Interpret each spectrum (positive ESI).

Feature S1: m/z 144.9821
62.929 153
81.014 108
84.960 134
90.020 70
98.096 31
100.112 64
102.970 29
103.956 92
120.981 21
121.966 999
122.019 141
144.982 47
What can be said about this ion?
Reads as inorganic or metal-containing ion. Retention time: 6.2 min.

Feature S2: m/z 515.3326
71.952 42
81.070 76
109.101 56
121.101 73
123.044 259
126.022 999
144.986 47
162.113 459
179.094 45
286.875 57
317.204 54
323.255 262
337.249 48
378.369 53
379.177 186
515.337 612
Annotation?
Low-mass fragments fit 121.101 C9H13+, 109.101 C8H13+, 81.070 C6H9+. Retention time: 6.2 min.

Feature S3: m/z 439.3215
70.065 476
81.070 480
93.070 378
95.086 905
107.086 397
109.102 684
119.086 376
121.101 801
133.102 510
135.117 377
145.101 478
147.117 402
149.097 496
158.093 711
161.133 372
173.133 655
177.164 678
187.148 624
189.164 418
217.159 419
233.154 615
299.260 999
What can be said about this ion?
Low-mass fragments fit 173.133 C13H17+, 161.133 C12H17+, 149.097 C10H13O+, 147.117 C11H15+, 145.101 C11H13+, 135.117 C10H15+, 133.102 C10H13+, 121.101 C9H13+, 119.086 C9H11+, 109.102 C8H13+, 107.086 C8H11+, 95.086 C7H11+, 93.070 C7H9+, 81.070 C6H9+, 70.065 C4H8N+. Possible markers: 70.065 (proline immonium). Retention time: 6.2 min.

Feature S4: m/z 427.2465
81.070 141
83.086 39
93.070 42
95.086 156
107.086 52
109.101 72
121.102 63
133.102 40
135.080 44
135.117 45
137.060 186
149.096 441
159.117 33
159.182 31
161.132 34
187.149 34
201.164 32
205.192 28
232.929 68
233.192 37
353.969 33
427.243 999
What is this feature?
Low-mass fragments fit 159.117 C12H15+, 149.096 C10H13O+, 135.117 C10H15+, 133.102 C10H13+, 121.102 C9H13+, 109.101 C8H13+, 107.086 C8H11+, 95.086 C7H11+, 93.070 C7H9+, 83.086 C6H11+, 81.070 C6H9+. Tentative formulas, best first: C26H35O5+ (score 0.25, explains 81%). Retention time: 6.2 min.

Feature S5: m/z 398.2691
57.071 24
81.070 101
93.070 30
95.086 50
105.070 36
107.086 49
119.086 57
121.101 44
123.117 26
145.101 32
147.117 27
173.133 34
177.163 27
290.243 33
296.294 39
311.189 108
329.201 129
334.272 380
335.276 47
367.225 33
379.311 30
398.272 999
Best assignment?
Ion C20H41NNaO3S+, likely [M+Na]+ of C20H41NO3S; structure open. Another ion of the same compound would help confirm this. Retention time: 6.2 min.
Annotated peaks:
  57.071: C4H9+
  81.070: C6H9+
  93.070: C7H9+
  95.086: C7H11+
  105.070: C8H9+
  107.086: C8H11+
  119.086: C9H11+
  121.101: C9H13+
  123.117: C9H15+
  145.101: C11H13+
  147.117: C11H15+
  173.133: C13H17+
  296.294: C19H38NO+
  334.272: C19H37NNaO2+ (CH4OS lost)
  398.272: precursor

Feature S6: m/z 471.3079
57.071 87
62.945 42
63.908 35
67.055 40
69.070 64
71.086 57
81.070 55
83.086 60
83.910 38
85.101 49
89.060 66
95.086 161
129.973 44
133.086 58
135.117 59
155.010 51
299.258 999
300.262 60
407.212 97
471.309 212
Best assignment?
Ion formula probably C27H44NaO5+. Another ion of the same compound would help confirm this. Retention time: 6.2 min.
Annotated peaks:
  57.071: C4H9+
  69.070: C5H9+
  71.086: C5H11+
  81.070: C6H9+
  83.086: C6H11+
  85.101: C6H13+
  95.086: C7H11+
  135.117: C10H15+
  299.258: C18H35O3+
  471.309: precursor

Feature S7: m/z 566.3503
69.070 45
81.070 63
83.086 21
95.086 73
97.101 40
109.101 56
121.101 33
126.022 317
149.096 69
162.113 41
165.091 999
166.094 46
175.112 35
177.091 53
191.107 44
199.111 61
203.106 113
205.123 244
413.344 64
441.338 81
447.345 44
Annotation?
Ion formula probably C31H52NO6S+. Retention time: 6.3 min.
Annotated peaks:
  69.070: C5H9+
  81.070: C6H9+
  95.086: C7H11+
  109.101: C8H13+
  126.022: C2H8NO3S+
  149.096: C10H13O+
  162.113: C7H16NO3+
  165.091: C10H13O2+
  177.091: C11H13O2+
  191.107: C12H15O2+
  199.111: C14H15O+
  203.106: C13H15O2+
  205.123: C13H17O2+
  447.345: C28H47O4+

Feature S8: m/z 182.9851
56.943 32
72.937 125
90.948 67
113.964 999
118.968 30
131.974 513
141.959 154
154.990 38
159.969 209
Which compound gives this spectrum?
Reads as inorganic or metal-containing ion. Retention time: 6.3 min.

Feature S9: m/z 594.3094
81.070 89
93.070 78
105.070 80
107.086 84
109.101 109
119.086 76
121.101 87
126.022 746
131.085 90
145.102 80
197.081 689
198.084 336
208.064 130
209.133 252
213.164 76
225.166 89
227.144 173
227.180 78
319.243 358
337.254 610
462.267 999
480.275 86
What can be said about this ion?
Ion formula probably C31H48NO8S+. A better scan would help confirm this. Retention time: 6.3 min.
Annotated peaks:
  81.070: C6H9+
  93.070: C7H9+
  105.070: C8H9+
  107.086: C8H11+
  109.101: C8H13+
  119.086: C9H11+
  121.101: C9H13+
  126.022: C2H8NO3S+
  131.085: C10H11+
  145.102: C11H13+
  197.081: C10H13O4+
  208.064: C7H14NO4S+
  209.133: C16H17+
  213.164: C16H21+
  227.144: C16H19O+
  227.180: C17H23+
  319.243: C24H31+
  337.254: C24H33O+
  462.267: C26H40NO4S+
  480.275: C29H38NO5+

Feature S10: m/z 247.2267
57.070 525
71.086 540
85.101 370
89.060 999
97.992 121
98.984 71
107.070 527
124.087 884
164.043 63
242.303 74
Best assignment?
Tentatively 2-(2-decoxyethoxy)ethanol, CCCCCCCCCCOCCOCCO or a related isomer (C14H30O3, [M+H]+). Retention time: 6.3 min.
Annotated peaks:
  57.070: C4H9+
  71.086: C5H11+
  85.101: C6H13+
  107.070: C4H11O3+
Structure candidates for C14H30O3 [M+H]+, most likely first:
  2-(2-decoxyethoxy)ethanol, CCCCCCCCCCOCCOCCO, p=55%
  2-[2-(8-methylnonoxy)ethoxy]ethanol, CC(C)CCCCCCCOCCOCCO, p=7%
  2-[2-(7-methylnonoxy)ethoxy]ethanol, CCC(C)CCCCCCOCCOCCO, p=6%
  something else, p=32%

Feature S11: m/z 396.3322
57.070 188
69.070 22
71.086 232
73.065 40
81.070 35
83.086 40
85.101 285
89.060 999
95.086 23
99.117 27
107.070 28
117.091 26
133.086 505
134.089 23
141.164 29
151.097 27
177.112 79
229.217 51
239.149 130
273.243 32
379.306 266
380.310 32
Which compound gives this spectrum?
Tentatively 2-[2-[2-[2-(2-decoxyethoxy)ethoxy]ethoxy]ethoxy]ethanol, CCCCCCCCCCOCCOCCOCCOCCOCCO or a related isomer (C20H42O6, [M+NH4]+). Likely class: Organooxygen compounds. Retention time: 6.3 min.
Annotated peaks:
  57.070: C4H9+
  71.086: C5H11+
  83.086: C6H11+
  85.101: C6H13+
  89.060: C4H9O2+
  133.086: C6H13O3+
  177.112: C8H17O4+
  239.149: C10H23O6+
  379.306: C20H43O6+ (NH3 lost)
Structure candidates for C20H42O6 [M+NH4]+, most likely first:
  2-[2-[2-[2-(2-decoxyethoxy)ethoxy]ethoxy]ethoxy]ethanol, CCCCCCCCCCOCCOCCOCCOCCOCCO, p=53%
  CCCCC(C)CCCCOCCOCCOCCOCCOCCO, p=6%
  CCCCCCC(C)CCOCCOCCOCCOCCOCCO, p=5%
  CC(C)CCCCCCCOCCOCCOCCOCCOCCO, p=4%
  CCCCCC(C)CCCOCCOCCOCCOCCOCCO, p=4%
  something else, p=28%

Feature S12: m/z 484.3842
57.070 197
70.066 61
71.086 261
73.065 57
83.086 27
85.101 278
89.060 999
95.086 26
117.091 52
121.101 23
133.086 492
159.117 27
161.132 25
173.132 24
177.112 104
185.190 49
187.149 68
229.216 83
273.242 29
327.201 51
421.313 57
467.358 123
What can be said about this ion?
Tentatively CCCCCCCCCCOCCOCCOCCOCCOCCOCCOCCO or a related isomer (C24H50O8, [M+NH4]+). Likely class: Organooxygen compounds. Retention time: 6.3 min.
Annotated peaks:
  57.070: C4H9+
  71.086: C5H11+
  73.065: C4H9O+
  85.101: C6H13+
  89.060: C4H9O2+
  117.091: C6H13O2+
  133.086: C6H13O3+
  177.112: C8H17O4+
  185.190: C12H25O+
  187.149: C14H19+
  229.216: C14H29O2+
  327.201: C14H31O8+
  467.358: C24H51O8+ (NH3 lost)
Structure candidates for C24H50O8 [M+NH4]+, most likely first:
  CCCCCCCCCCOCCOCCOCCOCCOCCOCCOCCO, p=66%
  something else, p=34%

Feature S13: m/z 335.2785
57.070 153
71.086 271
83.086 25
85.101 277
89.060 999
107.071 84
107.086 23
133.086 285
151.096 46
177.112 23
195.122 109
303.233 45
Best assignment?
Tentatively 2-[2-[2-(2-decoxyethoxy)ethoxy]ethoxy]ethanol, CCCCCCCCCCOCCOCCOCCOCCO or a related isomer (C18H38O5, [M+H]+). Retention time: 6.3 min.
Annotated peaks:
  57.070: C4H9+
  71.086: C5H11+
  85.101: C6H13+
  107.071: C4H11O3+
  151.096: C6H15O4+
  195.122: C8H19O5+
Structure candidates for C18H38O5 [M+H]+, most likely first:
  2-[2-[2-(2-decoxyethoxy)ethoxy]ethoxy]ethanol, CCCCCCCCCCOCCOCCOCCOCCO, p=70%
  something else, p=30%

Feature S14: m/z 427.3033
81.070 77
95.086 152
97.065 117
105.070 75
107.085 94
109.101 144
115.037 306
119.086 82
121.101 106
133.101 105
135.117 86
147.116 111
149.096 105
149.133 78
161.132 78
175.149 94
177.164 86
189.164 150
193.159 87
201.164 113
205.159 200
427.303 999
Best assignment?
Ion formula probably C22H44NaO6+. Retention time: 6.3 min.
Annotated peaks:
  81.070: C6H9+
  95.086: C7H11+
  97.065: C6H9O+
  105.070: C8H9+
  107.085: C8H11+
  109.101: C8H13+
  115.037: C3H8NaO3+
  119.086: C9H11+
  121.101: C9H13+
  133.101: C10H13+
  135.117: C10H15+
  147.116: C11H15+
  149.096: C10H13O+
  149.133: C11H17+
  161.132: C12H17+
  175.149: C13H19+
  177.164: C13H21+
  189.164: C14H21+
  193.159: C13H21O+
  201.164: C15H21+
  205.159: C14H21O+
  427.303: precursor

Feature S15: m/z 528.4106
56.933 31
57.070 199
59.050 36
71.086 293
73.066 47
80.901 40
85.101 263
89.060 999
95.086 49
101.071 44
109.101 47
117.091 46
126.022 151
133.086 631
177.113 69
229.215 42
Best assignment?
Tentatively CCCCCCCCCCOCCOCCOCCOCCOCCOCCOCCOCCO or a related isomer (C26H54O9, [M+NH4]+). Likely class: Organooxygen compounds. Retention time: 6.3 min.
Annotated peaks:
  57.070: C4H9+
  71.086: C5H11+
  73.066: C4H9O+
  85.101: C6H13+
  89.060: C4H9O2+
  95.086: C7H11+
  109.101: C8H13+
  117.091: C6H13O2+
  133.086: C6H13O3+
  177.113: C8H17O4+
Structure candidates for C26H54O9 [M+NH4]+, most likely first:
  CCCCCCCCCCOCCOCCOCCOCCOCCOCCOCCOCCO, p=70%
  something else, p=30%

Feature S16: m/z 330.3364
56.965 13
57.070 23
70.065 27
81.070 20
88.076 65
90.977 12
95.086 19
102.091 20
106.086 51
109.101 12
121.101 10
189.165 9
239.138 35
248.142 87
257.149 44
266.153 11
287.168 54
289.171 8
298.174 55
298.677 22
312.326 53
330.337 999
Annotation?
Ion formula probably C20H44NO2+. Retention time: 6.3 min.

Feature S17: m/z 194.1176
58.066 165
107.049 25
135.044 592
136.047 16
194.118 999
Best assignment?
Tentatively (4-carboxyphenyl)methyl-trimethylazanium, C[N+](C)(C)Cc1ccc(C(=O)O)cc1 (C11H16NO2, [M]+). Retention time: 6.3 min.
Annotated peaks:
  58.066: C3H8N+
  107.049: C7H7O+ (C4H9NO lost)
  135.044: C8H7O2+ (C3H9N lost)
  194.118: precursor
Structure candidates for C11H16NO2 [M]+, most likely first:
  (4-carboxyphenyl)methyl-trimethylazanium, C[N+](C)(C)Cc1ccc(C(=O)O)cc1, p=58%
  (3-carboxyphenyl)methyl-trimethylazanium, C[N+](C)(C)Cc1cccc(C(=O)O)c1, p=6%
  something else, p=36%

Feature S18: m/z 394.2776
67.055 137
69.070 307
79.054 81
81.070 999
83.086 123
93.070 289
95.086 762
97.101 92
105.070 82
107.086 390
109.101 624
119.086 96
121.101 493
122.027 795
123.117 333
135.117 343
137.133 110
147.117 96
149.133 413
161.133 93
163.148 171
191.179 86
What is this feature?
Tentatively S-geranylgeranyl-cysteine, CC(C)=CCCC(C)=CCCC(C)=CCCC(C)=CCSCC(N)C(=O)O (C23H39NO2S, [M+H]+). Likely class: Prenol lipids. Retention time: 6.3 min.
Annotated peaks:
  67.055: C5H7+
  69.070: C5H9+
  79.054: C6H7+
  81.070: C6H9+
  83.086: C6H11+
  93.070: C7H9+
  95.086: C7H11+
  97.101: C7H13+
  105.070: C8H9+
  107.086: C8H11+
  109.101: C8H13+
  119.086: C9H11+
  121.101: C9H13+
  122.027: C3H8NO2S+
  123.117: C9H15+
  135.117: C10H15+
  137.133: C10H17+
  147.117: C11H15+
  149.133: C11H17+
  161.133: C12H17+
  163.148: C12H19+
  191.179: C14H23+
Structure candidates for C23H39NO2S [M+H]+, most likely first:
  S-geranylgeranyl-cysteine, CC(C)=CCCC(C)=CCCC(C)=CCCC(C)=CCSCC(N)C(=O)O, p=59%
  CC(C)=CCCC(C)=CCC(C=C(C)CCC=C(C)C)SCC(N)C(=O)O, p=6%
  CC(C)=CCCC(C)=CCCC(C)=CCCC(C)=CCNC(CS)C(=O)O, p=5%
  CC(C)=CCCC(C)=CCCC(C)=CCCC(C)=CCOC(=O)C(N)CS, p=3%
  something else, p=27%

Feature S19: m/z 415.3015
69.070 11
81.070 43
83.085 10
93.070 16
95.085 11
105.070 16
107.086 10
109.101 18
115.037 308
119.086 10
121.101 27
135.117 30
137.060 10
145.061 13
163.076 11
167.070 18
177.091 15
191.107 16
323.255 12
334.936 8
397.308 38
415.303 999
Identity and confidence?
Low-mass fragments fit 135.117 C10H15+, 121.101 C9H13+, 109.101 C8H13+, 105.070 C8H9+, 93.070 C7H9+, 81.070 C6H9+. Retention time: 6.3 min.

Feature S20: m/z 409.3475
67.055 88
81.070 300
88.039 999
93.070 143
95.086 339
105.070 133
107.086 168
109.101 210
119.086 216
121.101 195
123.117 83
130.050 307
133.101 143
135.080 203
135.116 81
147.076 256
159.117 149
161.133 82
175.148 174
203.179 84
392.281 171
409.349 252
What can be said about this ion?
The ion is C29H45O+. A better scan would help confirm this. Retention time: 6.4 min.
Annotated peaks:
  67.055: C5H7+
  81.070: C6H9+
  93.070: C7H9+
  95.086: C7H11+
  105.070: C8H9+
  107.086: C8H11+
  109.101: C8H13+
  119.086: C9H11+
  121.101: C9H13+
  123.117: C9H15+
  133.101: C10H13+
  135.080: C9H11O+
  135.116: C10H15+
  159.117: C12H15+
  161.133: C12H17+
  175.148: C13H19+
  203.179: C15H23+
  409.349: precursor

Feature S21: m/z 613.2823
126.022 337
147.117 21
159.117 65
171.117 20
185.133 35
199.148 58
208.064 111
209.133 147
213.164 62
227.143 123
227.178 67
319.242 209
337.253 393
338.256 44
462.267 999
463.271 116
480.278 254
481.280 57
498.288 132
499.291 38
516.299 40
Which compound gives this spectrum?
Tentatively 3-Sulfocholyltaurine, CC(CCC(=O)NCCS(=O)(=O)O)C1CCC2C3C(O)CC4CC(OS(=O)(=O)O)CCC4(C)C3CC(O)C12C or a related isomer (C26H45NO10S2, [M+NH4]+). Likely class: Steroids and steroid derivatives. Retention time: 6.4 min.
Annotated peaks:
  126.022: C2H8NO3S+
  159.117: C12H15+
  199.148: C15H19+
  208.064: C7H14NO4S+
  213.164: C16H21+
  227.143: C16H19O+
  516.299: C26H46NO7S+ (H3NO3S lost)
Structure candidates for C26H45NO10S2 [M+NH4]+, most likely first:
  3-Sulfocholyltaurine, CC(CCC(=O)NCCS(=O)(=O)O)C1CCC2C3C(O)CC4CC(OS(=O)(=O)O)CCC4(C)C3CC(O)C12C, p=28%
  CC(CCC(=O)NCCS(=O)(=O)O)C1CCC2C3C(OS(=O)(=O)O)CC4CC(O)CCC4(C)C3CC(O)C12C, p=14%
  CC(CCC(=O)NCCS(=O)(=O)O)C1CCC2C3C(O)CC4CC(O)CCC4(C)C3CC(OS(=O)(=O)O)C12C (in silico), p=3%
  something else, p=55%

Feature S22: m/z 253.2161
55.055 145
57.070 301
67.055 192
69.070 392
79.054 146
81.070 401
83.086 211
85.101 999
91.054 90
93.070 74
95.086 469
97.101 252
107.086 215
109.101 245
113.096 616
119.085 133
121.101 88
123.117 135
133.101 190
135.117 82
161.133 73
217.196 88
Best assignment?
Tentatively 10-keto palmitic acid, CCCCCCC(=O)CCCCCCCCC(=O)O (C16H30O3, [M+H-H2O]+). Likely class: Fatty Acyls. Retention time: 6.4 min.
Annotated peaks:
  55.055: C4H7+
  57.070: C4H9+
  67.055: C5H7+
  69.070: C5H9+
  79.054: C6H7+
  81.070: C6H9+
  83.086: C6H11+
  85.101: C6H13+
  91.054: C7H7+
  93.070: C7H9+
  95.086: C7H11+
  97.101: C7H13+
  107.086: C8H11+
  109.101: C8H13+
  113.096: C7H13O+
  119.085: C9H11+
  121.101: C9H13+
  123.117: C9H15+
  133.101: C10H13+
  135.117: C10H15+
  217.196: C16H25+ (2 H2O lost)
Structure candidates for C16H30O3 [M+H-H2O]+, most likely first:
  10-keto palmitic acid, CCCCCCC(=O)CCCCCCCCC(=O)O, p=58%
  something else, p=42%
